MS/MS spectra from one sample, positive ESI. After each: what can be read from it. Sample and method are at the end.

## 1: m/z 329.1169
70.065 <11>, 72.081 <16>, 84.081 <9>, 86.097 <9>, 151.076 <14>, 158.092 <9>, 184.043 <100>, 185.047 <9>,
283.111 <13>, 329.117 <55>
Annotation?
Likely formula C14H20N2O5S ([M+H]+, ion C14H21N2O5S+). Class: Carboxylic acids and derivatives. RT 2.9 min.
Assigned peaks: m/z 70.065 C4H8N+ | m/z 72.081 C4H10N+ | m/z 84.081 C5H10N+ | m/z 86.097 C5H12N+ | m/z 151.076 C9H11O2+ | m/z 184.043 C8H10NO2S+ | m/z 283.111 C13H19N2O3S+ | m/z 329.117 C14H21N2O5S+ (precursor)

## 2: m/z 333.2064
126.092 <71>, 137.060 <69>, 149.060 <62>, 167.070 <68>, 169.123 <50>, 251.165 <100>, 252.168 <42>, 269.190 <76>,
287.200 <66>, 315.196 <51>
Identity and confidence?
Losses from the precursor: H2O to 315.196, CH2O2 to 287.200, CH2O2 + H2O to 269.190. Low-mass fragments fit 169.123 C10H17O2+, 137.060 C8H9O2+, 126.092 C7H12NO+. RT 3.0 min.

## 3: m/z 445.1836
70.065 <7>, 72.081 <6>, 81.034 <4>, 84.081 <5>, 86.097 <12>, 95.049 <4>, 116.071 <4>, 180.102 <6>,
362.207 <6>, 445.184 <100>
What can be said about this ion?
Low-mass fragments fit 116.071 C5H10NO2+, 95.049 C6H7O+, 86.097 C5H12N+, 84.081 C5H10N+, 81.034 C5H5O+, 72.081 C4H10N+, 70.065 C4H8N+. Commonly read as 86.097 (leucine or isoleucine immonium), 84.081 (lysine or pipecolate immonium), 70.065 (proline immonium), though other structures fit. RT 3.0 min.

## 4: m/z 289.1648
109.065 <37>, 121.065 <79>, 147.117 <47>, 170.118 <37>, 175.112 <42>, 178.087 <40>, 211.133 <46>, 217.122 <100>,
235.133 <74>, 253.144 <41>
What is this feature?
Losses from the precursor: 2 H2O to 253.144, 3 H2O to 235.133. Low-mass fragments fit 170.118 C9H16NO2+, 109.065 C7H9O+. RT 3.0 min.

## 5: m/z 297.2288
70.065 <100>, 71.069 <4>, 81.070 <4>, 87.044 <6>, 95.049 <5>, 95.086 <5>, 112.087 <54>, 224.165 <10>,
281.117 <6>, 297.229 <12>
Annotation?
Low-mass fragments fit 112.087 C5H10N3+, 95.049 C6H7O+, 87.044 C4H7O2+, 70.065 C4H8N+. Commonly read as 70.065 (proline immonium), though other structures fit. Formula candidates: C15H29N4O2+ (82% of fragment height). RT 3.0 min.

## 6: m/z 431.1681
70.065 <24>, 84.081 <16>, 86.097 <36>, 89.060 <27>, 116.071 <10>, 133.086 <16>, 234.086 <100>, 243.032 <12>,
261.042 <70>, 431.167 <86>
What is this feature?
Low-mass fragments fit 133.086 C6H13O3+, 116.071 C5H10NO2+, 89.060 C4H9O2+, 86.097 C5H12N+, 84.081 C5H10N+, 70.065 C4H8N+. Commonly read as 133.086 (polyethylene glycol unit), 89.060 (polyethylene glycol unit), 86.097 (leucine or isoleucine immonium), though other structures fit. RT 3.1 min.

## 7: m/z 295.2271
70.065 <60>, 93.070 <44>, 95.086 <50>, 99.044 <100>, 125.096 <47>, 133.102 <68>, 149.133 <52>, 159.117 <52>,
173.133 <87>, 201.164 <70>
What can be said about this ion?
Low-mass fragments fit 149.133 C11H17+, 133.102 C10H13+, 125.096 C8H13O+, 99.044 C5H7O2+, 95.086 C7H11+, 93.070 C7H9+, 70.065 C4H8N+. Commonly read as 70.065 (proline immonium), though other structures fit. RT 3.1 min.

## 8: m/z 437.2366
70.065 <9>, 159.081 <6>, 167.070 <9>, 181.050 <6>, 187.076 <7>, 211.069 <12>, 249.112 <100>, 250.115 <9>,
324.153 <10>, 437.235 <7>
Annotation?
Likely formula C19H34N4O6 ([M+Na]+, ion C19H34N4NaO6+). This ion alone may not settle the call. RT 3.1 min.
Assigned peaks: m/z 70.065 C4H8N+ | m/z 159.081 C11H11O+ | m/z 167.070 C9H11O3+ | m/z 181.050 C9H9O4+ | m/z 187.076 C12H11O2+ | m/z 211.069 C7H12N2NaO4+ | m/z 249.112 C14H17O4+ | m/z 324.153 C13H23N3NaO5+ | m/z 437.235 C19H34N4NaO6+ (precursor)

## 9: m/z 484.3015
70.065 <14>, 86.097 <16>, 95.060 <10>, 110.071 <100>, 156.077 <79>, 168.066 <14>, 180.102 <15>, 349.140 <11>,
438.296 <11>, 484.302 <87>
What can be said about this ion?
Losses from the precursor: CH2O2 to 438.296. Formula candidates: C24H42N3O7+ (92% of fragment height). The first would be C24H41N3O7 as [M+H]+. Under C24H42N3O7+: main product ions: 438.296 C23H40N3O5+, 180.102 C10H14NO2+, 168.066 C8H10NO3+, 156.077 C6H10N3O2+, 110.071 C5H8N3+, 95.060 C5H7N2+, 86.097 C5H12N+, 70.065 C4H8N+. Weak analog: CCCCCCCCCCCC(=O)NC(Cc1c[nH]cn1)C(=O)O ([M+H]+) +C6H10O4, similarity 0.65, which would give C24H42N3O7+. RT 3.2 min.

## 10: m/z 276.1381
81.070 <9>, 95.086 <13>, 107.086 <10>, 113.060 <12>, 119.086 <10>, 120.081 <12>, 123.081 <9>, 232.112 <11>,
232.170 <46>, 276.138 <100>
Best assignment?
Low-mass fragments fit 123.081 C8H11O+, 120.081 C8H10N+, 119.086 C9H11+, 113.060 C6H9O2+, 107.086 C8H11+, 95.086 C7H11+, 81.070 C6H9+. Commonly read as 120.081 (phenylalanine immonium), though other structures fit. RT 3.3 min.

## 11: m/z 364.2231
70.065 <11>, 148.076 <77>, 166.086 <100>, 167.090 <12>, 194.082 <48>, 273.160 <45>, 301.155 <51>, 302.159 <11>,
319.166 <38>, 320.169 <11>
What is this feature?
Losses from the precursor: C2H7N to 319.166, C3H9NO2 to 273.160. Formula candidates: C19H30N3O4+ (89% of fragment height). The first would be C19H29N3O4 as [M+H]+. Under C19H30N3O4+: main product ions: 319.166 C17H23N2O4+, 301.155 C17H21N2O3+, 273.160 C16H21N2O2+, 194.082 C10H12NO3+, 166.086 C9H12NO2+, 148.076 C9H10NO+, 70.065 C4H8N+. RT 3.3 min.

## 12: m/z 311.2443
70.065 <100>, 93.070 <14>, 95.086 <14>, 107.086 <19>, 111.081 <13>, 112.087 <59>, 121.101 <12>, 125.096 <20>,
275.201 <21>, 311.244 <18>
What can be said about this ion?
Low-mass fragments fit 121.101 C9H13+, 112.087 C5H10N3+, 111.081 C7H11O+, 107.086 C8H11+, 95.086 C7H11+, 93.070 C7H9+, 70.065 C4H8N+. Commonly read as 70.065 (proline immonium), though other structures fit. Formula candidates: C16H31N4O2+ (94% of fragment height). RT 3.3 min.

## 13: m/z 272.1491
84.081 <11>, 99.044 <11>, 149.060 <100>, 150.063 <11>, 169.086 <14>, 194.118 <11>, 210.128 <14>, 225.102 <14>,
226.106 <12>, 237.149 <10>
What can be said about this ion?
[M+NH4]+ of C13H18O5; best candidate, uncertain: 2-[2-(2-hydroxyethoxy)ethoxy]ethyl benzoate, O=C(OCCOCCOCCO)c1ccccc1. Class: Benzene and substituted derivatives. RT 3.3 min.
Assigned peaks: m/z 99.044 C5H7O2+ | m/z 149.060 C9H9O2+ | m/z 169.086 C9H13O3+ | m/z 194.118 C11H16NO2+
Possible structures for C13H18O5 [M+NH4]+ (probability): 2-[2-(2-hydroxyethoxy)ethoxy]ethyl benzoate, O=C(OCCOCCOCCO)c1ccccc1 (0.53) | not listed (0.47)

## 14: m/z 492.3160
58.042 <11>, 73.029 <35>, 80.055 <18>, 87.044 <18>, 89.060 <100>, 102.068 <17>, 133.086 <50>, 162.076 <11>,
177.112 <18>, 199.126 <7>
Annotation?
Formula candidates: C24H46NO9+ (84% of fragment height). The first would be C24H45NO9 as [M+H]+. Under C24H46NO9+: fragment formulas: 177.112 C8H17O4+, 162.076 C6H12NO4+, 133.086 C6H13O3+, 89.060 C4H9O2+, 87.044 C4H7O2+, 73.029 C3H5O2+. RT 3.3 min.

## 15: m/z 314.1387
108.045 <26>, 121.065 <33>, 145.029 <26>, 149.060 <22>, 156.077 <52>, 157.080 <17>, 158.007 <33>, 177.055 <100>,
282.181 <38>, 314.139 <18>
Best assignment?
[M+H]+ of C18H19NO4; best candidate, uncertain: feruloyltyramine, COc1cc(C=CC(=O)NCCc2ccc(O)cc2)ccc1O. RT 3.4 min.
Assigned peaks: m/z 108.045 C6H6NO+ | m/z 121.065 C8H9O+ | m/z 145.029 C9H5O2+ | m/z 149.060 C9H9O2+ | m/z 177.055 C10H9O3+ | m/z 314.139 C18H20NO4+ (precursor)
Possible structures for C18H19NO4 [M+H]+ (probability): feruloyltyramine, COc1cc(C=CC(=O)NCCc2ccc(O)cc2)ccc1O (0.56) | COC(=Cc1ccc(O)cc1)C(=O)NCCc1ccc(O)cc1 (0.12) | COc1ccc(C=CC(=O)NCCc2ccc(O)cc2)cc1O (0.03) | not listed (0.29)

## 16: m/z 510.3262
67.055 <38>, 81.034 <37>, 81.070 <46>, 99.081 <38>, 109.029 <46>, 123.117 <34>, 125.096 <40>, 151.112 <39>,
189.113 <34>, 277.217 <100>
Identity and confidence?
Likely formula C24H44O10 ([M+NH4]+, ion C24H48NO10+). RT 3.5 min.
Assigned peaks: m/z 67.055 C5H7+ | m/z 81.034 C5H5O+ | m/z 81.070 C6H9+ | m/z 99.081 C6H11O+ | m/z 109.029 C6H5O2+ | m/z 123.117 C9H15+ | m/z 125.096 C8H13O+ | m/z 151.112 C10H15O+ | m/z 189.113 C9H17O4+ | m/z 277.217 C18H29O2+

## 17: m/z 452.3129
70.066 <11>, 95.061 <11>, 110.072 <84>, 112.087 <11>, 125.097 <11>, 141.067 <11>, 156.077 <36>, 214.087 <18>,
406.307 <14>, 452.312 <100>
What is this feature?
Likely formula C24H41N3O5 ([M+H]+, ion C24H42N3O5+). This scan alone may not settle the call. RT 3.6 min.
Assigned peaks: m/z 70.066 C4H8N+ | m/z 95.061 C5H7N2+ | m/z 110.072 C5H8N3+ | m/z 112.087 C5H10N3+ | m/z 125.097 C8H13O+ | m/z 141.067 C6H9N2O2+ | m/z 156.077 C6H10N3O2+ | m/z 214.087 C13H12NO2+ | m/z 406.307 C23H40N3O3+ | m/z 452.312 C24H42N3O5+ (precursor)

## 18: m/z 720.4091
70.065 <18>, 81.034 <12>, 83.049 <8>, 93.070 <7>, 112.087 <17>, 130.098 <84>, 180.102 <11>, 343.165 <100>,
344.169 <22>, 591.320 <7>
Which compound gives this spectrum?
Low-mass fragments fit 130.098 C5H12N3O+, 112.087 C5H10N3+, 93.070 C7H9+, 83.049 C5H7O+, 81.034 C5H5O+, 70.065 C4H8N+. Commonly read as 70.065 (proline immonium), though other structures fit. RT 3.6 min.

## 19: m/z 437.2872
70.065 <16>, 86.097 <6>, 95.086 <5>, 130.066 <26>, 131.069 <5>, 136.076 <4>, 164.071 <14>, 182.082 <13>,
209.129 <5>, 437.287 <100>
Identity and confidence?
Low-mass fragments fit 136.076 C8H10NO+, 130.066 C9H8N+, 95.086 C7H11+, 86.097 C5H12N+, 70.065 C4H8N+. Commonly read as 136.076 (tyrosine immonium), 130.066 (indole methylene), 86.097 (leucine or isoleucine immonium), though other structures fit. RT 3.6 min.

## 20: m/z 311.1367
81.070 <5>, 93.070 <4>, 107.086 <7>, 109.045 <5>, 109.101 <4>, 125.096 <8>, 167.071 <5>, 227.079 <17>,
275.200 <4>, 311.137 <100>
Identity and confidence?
Likely Trp-C5:0, CCCCC(=O)NC(Cc1c[nH]c2ccccc12)C(=O)O or a close isomer (C16H20N2O3, [M+Na]+). Class: Carboxylic acids and derivatives. This ion alone may not settle the call. RT 3.6 min.
Assigned peaks: m/z 81.070 C6H9+ | m/z 93.070 C7H9+ | m/z 107.086 C8H11+ | m/z 109.101 C8H13+ | m/z 125.096 C8H13O+ | m/z 167.071 C9H11O3+ | m/z 227.079 C11H12N2NaO2+ | m/z 311.137 C16H20N2NaO3+ (precursor)

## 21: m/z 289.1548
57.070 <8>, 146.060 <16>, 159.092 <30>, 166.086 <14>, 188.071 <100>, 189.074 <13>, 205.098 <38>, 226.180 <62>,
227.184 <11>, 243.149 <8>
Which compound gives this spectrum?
Likely Trp-C5:0, CCCCC(=O)NC(Cc1c[nH]c2ccccc12)C(=O)O or a close isomer (C16H20N2O3, [M+H]+). Class: Carboxylic acids and derivatives. RT 3.8 min.
Assigned peaks: m/z 57.070 C4H9+ | m/z 146.060 C9H8NO+ | m/z 159.092 C10H11N2+ | m/z 166.086 C9H12NO2+ | m/z 188.071 C11H10NO2+ | m/z 205.098 C11H13N2O2+ | m/z 243.149 C15H19N2O+
Possible structures for C16H20N2O3 [M+H]+ (probability): Trp-C5:0, CCCCC(=O)NC(Cc1c[nH]c2ccccc12)C(=O)O (0.18) | 3-(1H-indol-3-yl)-2-(3-methylbutanoylamino)propanoic acid, CC(C)CC(=O)NC(Cc1c[nH]c2ccccc12)C(=O)O (in silico) (0.09) | N-(2-methylbutanoyl)-tryptophan, CCC(C)C(=O)NC(Cc1c[nH]c2ccccc12)C(=O)O (0.05) | not listed (0.68)

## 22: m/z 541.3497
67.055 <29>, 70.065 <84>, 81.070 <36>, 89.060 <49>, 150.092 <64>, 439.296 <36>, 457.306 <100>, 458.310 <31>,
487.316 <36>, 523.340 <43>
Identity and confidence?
Ion formula probably C28H49N2O8+. RT 3.9 min.
Assigned peaks: m/z 67.055 C5H7+ | m/z 70.065 C4H8N+ | m/z 81.070 C6H9+ | m/z 150.092 C9H12NO+ | m/z 439.296 C27H39N2O3+ | m/z 457.306 C27H41N2O4+ | m/z 487.316 C25H45NO8+•

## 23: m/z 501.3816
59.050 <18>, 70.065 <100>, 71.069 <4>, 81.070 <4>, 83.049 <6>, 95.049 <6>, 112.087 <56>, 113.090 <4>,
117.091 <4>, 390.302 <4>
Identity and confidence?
Low-mass fragments fit 112.087 C5H10N3+, 95.049 C6H7O+, 83.049 C5H7O+, 70.065 C4H8N+, 59.050 C3H7O+. Commonly read as 70.065 (proline immonium), though other structures fit. RT 3.9 min.

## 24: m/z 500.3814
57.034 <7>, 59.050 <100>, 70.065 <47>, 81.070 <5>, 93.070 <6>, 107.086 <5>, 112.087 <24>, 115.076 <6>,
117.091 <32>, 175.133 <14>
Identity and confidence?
Composition C24H54NO9+; not identified further. Class: Organooxygen compounds. This scan alone may not settle the call. RT 4.0 min.
Assigned peaks: m/z 57.034 C3H5O+ | m/z 59.050 C3H7O+ | m/z 81.070 C6H9+ | m/z 93.070 C7H9+ | m/z 107.086 C8H11+ | m/z 115.076 C6H11O2+ | m/z 117.091 C6H13O2+ | m/z 175.133 C9H19O3+

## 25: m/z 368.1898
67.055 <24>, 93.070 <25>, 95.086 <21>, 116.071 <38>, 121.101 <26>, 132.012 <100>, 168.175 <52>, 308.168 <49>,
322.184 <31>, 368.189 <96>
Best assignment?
Likely formula C19H29NO4S ([M+H]+, ion C19H30NO4S+). RT 4.1 min.
Assigned peaks: m/z 67.055 C5H7+ | m/z 93.070 C7H9+ | m/z 95.086 C7H11+ | m/z 116.071 C5H10NO2+ | m/z 121.101 C9H13+ | m/z 132.012 C4H6NO2S+ | m/z 168.175 C11H22N+ | m/z 308.168 C17H26NO2S+ | m/z 322.184 C18H28NO2S+ | m/z 368.189 C19H30NO4S+ (precursor)

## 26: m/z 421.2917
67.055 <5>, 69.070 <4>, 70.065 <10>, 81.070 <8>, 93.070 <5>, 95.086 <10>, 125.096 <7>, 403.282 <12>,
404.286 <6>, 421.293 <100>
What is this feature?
Losses from the precursor: H2O to 403.282. Low-mass fragments fit 125.096 C8H13O+, 95.086 C7H11+, 93.070 C7H9+, 81.070 C6H9+, 70.065 C4H8N+, 69.070 C5H9+, 67.055 C5H7+. Commonly read as 70.065 (proline immonium), though other structures fit. Formula candidates: C20H41N2O7+ (86% of fragment height). RT 4.1 min.

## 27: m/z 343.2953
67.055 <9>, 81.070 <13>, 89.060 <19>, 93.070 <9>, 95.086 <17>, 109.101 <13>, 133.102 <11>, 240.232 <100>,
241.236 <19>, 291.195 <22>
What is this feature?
Ion formula probably C19H39N2O3+. Class: Carboxylic acids and derivatives. RT 4.2 min.
Assigned peaks: m/z 67.055 C5H7+ | m/z 81.070 C6H9+ | m/z 93.070 C7H9+ | m/z 95.086 C7H11+ | m/z 109.101 C8H13+ | m/z 133.102 C10H13+ | m/z 240.232 C15H30NO+

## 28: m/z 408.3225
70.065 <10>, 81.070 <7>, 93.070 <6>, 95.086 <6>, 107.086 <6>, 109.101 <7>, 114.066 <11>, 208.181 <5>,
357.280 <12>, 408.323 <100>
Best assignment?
Ion formula probably C23H42N3O3+. RT 4.3 min.
Assigned peaks: m/z 70.065 C4H8N+ | m/z 81.070 C6H9+ | m/z 93.070 C7H9+ | m/z 95.086 C7H11+ | m/z 107.086 C8H11+ | m/z 109.101 C8H13+ | m/z 114.066 C4H8N3O+ | m/z 208.181 C12H22N3+ | m/z 408.323 C23H42N3O3+ (precursor)

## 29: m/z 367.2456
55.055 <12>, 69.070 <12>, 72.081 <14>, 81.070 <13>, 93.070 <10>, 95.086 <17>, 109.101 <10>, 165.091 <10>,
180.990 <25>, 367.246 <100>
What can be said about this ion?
Low-mass fragments fit 165.091 C10H13O2+, 109.101 C8H13+, 95.086 C7H11+, 93.070 C7H9+, 81.070 C6H9+, 72.081 C4H10N+, 69.070 C5H9+, 55.055 C4H7+. RT 4.4 min.

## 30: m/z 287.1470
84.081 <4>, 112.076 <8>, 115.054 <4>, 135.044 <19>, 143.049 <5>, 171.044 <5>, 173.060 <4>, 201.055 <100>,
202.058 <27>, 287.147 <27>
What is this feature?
Composition C17H20NO3+; not identified further. The selected precursor is its M+1 isotope peak. RT 4.6 min.

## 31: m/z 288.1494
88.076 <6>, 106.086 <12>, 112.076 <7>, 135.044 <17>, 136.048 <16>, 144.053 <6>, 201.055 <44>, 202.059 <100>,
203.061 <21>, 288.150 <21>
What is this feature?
Low-mass fragments fit 112.076 C6H10NO+, 106.086 C4H12NO2+, 88.076 C4H10NO+. RT 4.8 min.

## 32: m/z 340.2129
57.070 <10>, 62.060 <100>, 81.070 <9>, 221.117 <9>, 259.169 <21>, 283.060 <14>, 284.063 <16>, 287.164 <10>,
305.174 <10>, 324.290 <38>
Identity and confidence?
Composition C18H30NO5+; not identified further. This scan alone may not settle the call. RT 4.8 min.
Assigned peaks: m/z 57.070 C4H9+ | m/z 81.070 C6H9+ | m/z 221.117 C13H17O3+ | m/z 259.169 C17H23O2+ | m/z 287.164 C18H23O3+

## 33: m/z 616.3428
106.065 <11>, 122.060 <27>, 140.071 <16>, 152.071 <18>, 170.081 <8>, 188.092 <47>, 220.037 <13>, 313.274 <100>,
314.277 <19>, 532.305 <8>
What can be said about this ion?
Low-mass fragments fit 170.081 C8H12NO3+, 152.071 C8H10NO2+, 140.071 C7H10NO2+, 122.060 C7H8NO+, 106.065 C7H8N+. RT 5.1 min.

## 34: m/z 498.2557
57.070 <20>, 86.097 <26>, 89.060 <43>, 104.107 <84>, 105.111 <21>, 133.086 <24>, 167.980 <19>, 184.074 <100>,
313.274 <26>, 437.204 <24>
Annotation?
Low-mass fragments fit 133.086 C6H13O3+, 104.107 C5H14NO+, 89.060 C4H9O2+, 86.097 C5H12N+, 57.070 C4H9+. Commonly read as 133.086 (polyethylene glycol unit), 104.107 (choline), 89.060 (polyethylene glycol unit), though other structures fit. RT 5.3 min.

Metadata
Sample origin: Homo sapiens
Instrument: Q Exactive
Study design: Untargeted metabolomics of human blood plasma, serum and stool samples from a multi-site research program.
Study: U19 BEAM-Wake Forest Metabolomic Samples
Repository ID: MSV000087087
